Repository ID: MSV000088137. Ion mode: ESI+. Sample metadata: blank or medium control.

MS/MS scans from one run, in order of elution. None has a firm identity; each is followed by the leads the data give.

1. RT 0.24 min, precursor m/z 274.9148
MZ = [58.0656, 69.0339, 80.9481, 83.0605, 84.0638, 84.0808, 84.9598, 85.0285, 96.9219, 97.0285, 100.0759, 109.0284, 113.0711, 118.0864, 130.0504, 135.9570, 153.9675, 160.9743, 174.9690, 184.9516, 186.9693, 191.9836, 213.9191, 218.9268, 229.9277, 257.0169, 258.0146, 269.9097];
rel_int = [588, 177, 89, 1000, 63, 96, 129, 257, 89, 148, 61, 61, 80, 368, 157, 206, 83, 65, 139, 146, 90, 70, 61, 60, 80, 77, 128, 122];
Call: Low-mass fragments fit 69.0339 C4H5O+, 58.0656 C3H8N+. No formula scored well. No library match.

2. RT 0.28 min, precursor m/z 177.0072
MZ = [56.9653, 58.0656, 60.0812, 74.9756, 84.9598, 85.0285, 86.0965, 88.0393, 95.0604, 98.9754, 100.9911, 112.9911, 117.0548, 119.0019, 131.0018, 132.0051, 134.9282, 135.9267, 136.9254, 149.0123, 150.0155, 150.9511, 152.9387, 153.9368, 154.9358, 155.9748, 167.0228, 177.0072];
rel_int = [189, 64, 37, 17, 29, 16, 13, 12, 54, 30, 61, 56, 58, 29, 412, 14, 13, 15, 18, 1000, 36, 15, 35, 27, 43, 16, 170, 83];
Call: Reads as calcium adduct ion (CaC4H9O5+). (p = 0.97)

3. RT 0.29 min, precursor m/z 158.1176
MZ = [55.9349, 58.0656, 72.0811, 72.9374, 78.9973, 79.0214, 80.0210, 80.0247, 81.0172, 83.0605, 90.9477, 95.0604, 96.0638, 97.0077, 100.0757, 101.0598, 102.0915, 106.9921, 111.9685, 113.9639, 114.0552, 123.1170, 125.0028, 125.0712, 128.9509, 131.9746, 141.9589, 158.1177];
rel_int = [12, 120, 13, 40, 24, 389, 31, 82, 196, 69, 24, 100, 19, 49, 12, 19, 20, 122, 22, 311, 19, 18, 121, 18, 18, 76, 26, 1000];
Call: Best ion formula, uncertain: C8H16NO2+.
